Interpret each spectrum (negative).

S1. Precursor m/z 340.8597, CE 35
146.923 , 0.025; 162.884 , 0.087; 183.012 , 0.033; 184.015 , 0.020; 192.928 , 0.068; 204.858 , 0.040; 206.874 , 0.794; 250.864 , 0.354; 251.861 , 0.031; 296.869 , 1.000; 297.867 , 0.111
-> Likely inorganic or metal-containing ion.

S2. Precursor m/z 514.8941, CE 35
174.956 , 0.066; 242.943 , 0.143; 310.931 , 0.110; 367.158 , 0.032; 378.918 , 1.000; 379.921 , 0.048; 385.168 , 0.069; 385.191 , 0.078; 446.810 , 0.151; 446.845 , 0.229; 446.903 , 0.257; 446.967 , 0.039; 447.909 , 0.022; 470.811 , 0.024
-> Likely inorganic or metal-containing ion.

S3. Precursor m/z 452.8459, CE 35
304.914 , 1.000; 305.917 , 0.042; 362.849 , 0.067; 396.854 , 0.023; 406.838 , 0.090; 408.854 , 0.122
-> Likely inorganic or metal-containing ion.

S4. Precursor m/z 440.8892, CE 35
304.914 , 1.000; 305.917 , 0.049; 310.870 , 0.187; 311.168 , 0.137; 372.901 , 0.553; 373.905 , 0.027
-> Likely inorganic or metal-containing ion.

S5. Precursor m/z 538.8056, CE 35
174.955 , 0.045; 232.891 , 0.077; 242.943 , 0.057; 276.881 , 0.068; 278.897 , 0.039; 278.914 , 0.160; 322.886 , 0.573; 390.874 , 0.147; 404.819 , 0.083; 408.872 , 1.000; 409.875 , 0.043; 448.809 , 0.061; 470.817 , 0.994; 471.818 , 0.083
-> Likely inorganic or metal-containing ion.

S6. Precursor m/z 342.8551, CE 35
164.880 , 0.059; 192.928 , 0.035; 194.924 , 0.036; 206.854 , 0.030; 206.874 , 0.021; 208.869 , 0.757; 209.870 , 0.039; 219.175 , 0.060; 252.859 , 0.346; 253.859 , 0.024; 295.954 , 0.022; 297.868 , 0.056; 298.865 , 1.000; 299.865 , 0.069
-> Likely inorganic or metal-containing ion.

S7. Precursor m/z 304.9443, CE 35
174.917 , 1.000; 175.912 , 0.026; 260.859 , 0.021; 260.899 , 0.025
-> Likely inorganic or metal-containing ion.

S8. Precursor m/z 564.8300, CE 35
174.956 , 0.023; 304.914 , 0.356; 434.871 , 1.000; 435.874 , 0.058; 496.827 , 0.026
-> Likely inorganic or metal-containing ion.

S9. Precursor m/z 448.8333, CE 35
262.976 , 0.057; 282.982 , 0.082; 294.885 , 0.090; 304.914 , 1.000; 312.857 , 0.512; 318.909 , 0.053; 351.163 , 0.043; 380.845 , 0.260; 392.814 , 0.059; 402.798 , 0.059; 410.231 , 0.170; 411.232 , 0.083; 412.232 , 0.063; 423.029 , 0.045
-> Likely inorganic or metal-containing ion.

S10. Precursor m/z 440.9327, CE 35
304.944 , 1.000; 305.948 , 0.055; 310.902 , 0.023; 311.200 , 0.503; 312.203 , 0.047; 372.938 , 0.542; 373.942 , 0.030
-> Likely inorganic or metal-containing ion.

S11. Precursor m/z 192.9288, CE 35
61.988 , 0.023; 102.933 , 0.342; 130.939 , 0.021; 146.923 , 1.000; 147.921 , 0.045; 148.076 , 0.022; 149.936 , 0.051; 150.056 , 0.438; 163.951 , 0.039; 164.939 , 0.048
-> Likely inorganic or metal-containing ion.

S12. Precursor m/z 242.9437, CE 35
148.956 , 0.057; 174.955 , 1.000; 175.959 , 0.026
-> Likely inorganic or metal-containing ion.

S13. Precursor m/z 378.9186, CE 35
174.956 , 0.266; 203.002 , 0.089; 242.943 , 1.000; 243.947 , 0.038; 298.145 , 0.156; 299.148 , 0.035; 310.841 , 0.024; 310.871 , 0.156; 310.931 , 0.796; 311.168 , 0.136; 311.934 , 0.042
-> Likely inorganic or metal-containing ion.

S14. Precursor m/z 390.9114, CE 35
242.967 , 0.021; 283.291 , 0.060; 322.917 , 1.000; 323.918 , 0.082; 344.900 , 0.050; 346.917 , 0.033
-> Likely inorganic or metal-containing ion.

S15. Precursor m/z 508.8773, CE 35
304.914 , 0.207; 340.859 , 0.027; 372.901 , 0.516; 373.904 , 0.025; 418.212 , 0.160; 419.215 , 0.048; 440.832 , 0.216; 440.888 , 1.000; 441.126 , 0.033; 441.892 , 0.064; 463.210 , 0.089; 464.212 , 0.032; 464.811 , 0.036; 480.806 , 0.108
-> Likely inorganic or metal-containing ion.

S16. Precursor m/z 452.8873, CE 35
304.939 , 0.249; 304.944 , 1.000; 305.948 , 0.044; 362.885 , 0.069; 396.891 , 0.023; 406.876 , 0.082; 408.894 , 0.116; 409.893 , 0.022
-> Likely inorganic or metal-containing ion.

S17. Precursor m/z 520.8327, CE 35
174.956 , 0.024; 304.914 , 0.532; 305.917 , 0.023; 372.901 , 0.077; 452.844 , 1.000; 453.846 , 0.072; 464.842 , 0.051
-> Likely inorganic or metal-containing ion.

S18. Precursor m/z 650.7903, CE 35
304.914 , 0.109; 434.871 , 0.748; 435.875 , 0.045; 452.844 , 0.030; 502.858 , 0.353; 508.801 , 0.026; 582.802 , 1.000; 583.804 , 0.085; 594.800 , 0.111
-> Likely inorganic or metal-containing ion.

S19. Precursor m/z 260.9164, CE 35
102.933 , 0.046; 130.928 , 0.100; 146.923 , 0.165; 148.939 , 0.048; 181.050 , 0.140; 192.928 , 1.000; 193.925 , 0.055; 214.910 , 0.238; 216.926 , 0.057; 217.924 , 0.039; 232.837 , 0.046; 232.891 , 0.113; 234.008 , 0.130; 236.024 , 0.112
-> Likely inorganic or metal-containing ion.

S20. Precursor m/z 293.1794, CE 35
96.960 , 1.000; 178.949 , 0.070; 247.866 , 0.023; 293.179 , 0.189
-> Likely formula C14H30O4S ([M-H]-, ion C14H29O4S-).
Peaks: 96.960 HO4S-; 293.179 C14H29O4S- (precursor)
Chance of each structure for C14H30O4S [M-H]-: sodium-tetradecyl-sulfate, CCCCC(CC)CCC(CC(C)C)OS(=O)(=O)O 0.30; Myristyl sulfate, CCCCCCCCCCCCCCOS(=O)(=O)O 0.04; 7-methyltridecyl hydrogen sulfate, CCCCCCC(C)CCCCCCOS(=O)(=O)O 0.03; other 0.63

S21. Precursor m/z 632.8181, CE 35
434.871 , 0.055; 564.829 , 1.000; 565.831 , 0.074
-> Likely inorganic or metal-containing ion.

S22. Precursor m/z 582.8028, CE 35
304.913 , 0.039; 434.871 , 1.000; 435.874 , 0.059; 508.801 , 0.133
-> Likely inorganic or metal-containing ion.

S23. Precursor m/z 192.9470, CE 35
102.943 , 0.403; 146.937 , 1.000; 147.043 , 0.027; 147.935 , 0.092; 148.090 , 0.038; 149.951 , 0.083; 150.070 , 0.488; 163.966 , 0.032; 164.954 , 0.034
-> Likely inorganic or metal-containing ion.

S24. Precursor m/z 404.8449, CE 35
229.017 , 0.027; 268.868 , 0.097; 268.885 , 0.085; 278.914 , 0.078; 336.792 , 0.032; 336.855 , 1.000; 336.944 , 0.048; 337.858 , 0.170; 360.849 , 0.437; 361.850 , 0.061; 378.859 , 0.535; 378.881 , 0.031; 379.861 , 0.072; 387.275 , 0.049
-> Likely inorganic or metal-containing ion.

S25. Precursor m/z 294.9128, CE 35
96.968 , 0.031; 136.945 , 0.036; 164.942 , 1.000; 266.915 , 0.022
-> Likely inorganic or metal-containing ion.

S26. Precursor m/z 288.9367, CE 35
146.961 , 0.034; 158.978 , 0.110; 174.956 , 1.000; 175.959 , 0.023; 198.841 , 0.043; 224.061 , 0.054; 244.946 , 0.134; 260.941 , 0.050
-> Likely inorganic or metal-containing ion.

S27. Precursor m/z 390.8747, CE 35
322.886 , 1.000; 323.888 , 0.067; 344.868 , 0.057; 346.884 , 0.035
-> Likely inorganic or metal-containing ion.

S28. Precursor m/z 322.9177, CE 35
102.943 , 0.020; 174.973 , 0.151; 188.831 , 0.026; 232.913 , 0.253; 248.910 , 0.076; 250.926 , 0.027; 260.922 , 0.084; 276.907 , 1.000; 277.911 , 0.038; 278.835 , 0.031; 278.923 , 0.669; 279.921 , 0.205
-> Likely inorganic or metal-containing ion.

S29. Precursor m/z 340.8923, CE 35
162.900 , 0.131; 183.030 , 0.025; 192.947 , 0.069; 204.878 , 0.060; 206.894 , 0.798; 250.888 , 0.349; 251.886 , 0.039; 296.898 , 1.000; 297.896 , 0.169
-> Likely inorganic or metal-containing ion.
